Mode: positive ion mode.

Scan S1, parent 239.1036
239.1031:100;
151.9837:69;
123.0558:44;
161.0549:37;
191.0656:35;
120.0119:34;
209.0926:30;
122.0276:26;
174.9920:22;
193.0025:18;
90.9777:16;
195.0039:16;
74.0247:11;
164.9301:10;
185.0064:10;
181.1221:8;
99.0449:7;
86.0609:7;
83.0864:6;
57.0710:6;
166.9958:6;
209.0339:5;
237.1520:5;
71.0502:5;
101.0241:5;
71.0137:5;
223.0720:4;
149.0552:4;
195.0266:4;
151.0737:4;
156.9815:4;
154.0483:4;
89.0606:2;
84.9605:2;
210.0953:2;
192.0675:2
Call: Low-mass fragments fit 99.0449 C5H7O2+, 86.0609 C4H8NO+, 74.0247 C2H4NO2+. Eluted at 1.4 min.

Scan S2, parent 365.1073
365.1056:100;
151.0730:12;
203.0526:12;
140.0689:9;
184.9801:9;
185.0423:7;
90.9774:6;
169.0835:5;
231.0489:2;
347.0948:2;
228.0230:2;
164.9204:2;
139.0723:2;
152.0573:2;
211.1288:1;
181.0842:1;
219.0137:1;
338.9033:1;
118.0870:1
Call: Low-mass fragments fit 118.0870 C5H12NO2+. Ranked ion formulas (unconfirmed): C13H18N4NaO7+ (score 0.09, explains 82%). Eluted at 1.4 min.

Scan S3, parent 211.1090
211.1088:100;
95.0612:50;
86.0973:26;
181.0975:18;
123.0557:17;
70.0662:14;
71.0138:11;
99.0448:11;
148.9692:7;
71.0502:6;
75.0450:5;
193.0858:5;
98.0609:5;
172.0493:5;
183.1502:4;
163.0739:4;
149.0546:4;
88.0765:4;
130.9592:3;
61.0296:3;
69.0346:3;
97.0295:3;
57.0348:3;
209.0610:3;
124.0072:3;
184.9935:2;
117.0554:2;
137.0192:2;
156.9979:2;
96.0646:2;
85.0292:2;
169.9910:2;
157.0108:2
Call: Ion formula probably C10H15N2O3+. This spectrum alone may not be enough to confirm it. Eluted at 1.4 min.

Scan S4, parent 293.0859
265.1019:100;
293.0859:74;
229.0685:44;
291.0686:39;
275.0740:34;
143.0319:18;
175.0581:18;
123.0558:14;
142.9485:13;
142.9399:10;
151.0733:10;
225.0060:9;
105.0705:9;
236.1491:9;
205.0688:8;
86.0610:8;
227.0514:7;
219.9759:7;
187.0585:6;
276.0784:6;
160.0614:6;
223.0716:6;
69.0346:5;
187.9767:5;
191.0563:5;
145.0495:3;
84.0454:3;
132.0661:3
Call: Low-mass fragments fit 105.0705 C8H9+, 86.0610 C4H8NO+, 69.0346 C4H5O+. Eluted at 1.4 min.

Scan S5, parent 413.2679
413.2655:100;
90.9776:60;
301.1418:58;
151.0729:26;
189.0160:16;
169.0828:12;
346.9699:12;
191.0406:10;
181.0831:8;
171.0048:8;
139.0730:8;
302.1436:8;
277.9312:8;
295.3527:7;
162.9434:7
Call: Ion formula probably C24H38NaO4+. Class: Benzene and substituted derivatives. Eluted at 1.4 min.

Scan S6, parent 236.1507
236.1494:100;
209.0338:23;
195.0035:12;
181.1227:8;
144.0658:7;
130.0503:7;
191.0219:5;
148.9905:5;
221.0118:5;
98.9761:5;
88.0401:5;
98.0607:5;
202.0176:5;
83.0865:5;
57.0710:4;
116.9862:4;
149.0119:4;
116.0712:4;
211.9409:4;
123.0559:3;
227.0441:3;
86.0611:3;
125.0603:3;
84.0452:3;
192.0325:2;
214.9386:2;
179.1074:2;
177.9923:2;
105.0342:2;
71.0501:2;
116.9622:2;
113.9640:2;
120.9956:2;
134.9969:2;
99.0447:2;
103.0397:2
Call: Low-mass fragments fit 88.0401 C3H6NO2+, 83.0865 C6H11+, 57.0710 C4H9+. Eluted at 1.4 min.

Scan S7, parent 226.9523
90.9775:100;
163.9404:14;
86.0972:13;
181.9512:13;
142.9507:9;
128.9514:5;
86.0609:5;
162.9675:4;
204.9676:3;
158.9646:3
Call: Likely salt cluster ion: C3HO4F3Na3+. Eluted at 1.4 min.

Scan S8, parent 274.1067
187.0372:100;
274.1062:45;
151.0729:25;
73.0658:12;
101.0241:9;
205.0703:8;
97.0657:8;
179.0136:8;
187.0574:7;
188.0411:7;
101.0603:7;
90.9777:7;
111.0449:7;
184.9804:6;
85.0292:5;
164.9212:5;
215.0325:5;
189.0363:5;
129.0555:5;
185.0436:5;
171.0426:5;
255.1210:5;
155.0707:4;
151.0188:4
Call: Low-mass fragments fit 101.0241 C4H5O3+, 97.0657 C6H9O+, 73.0658 C4H9O+. Eluted at 1.4 min.

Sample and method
Source: Fusarium fujikuroi
Instrument: Q Exactive
Treatment: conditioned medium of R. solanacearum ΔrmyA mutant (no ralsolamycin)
Material: culture extract
Medium: high-nitrogen ICI medium (60 mM NH4NO3)
Data set: Fusarium
Keywords: Co-Culture 10% ICI 100% ICI
Accession: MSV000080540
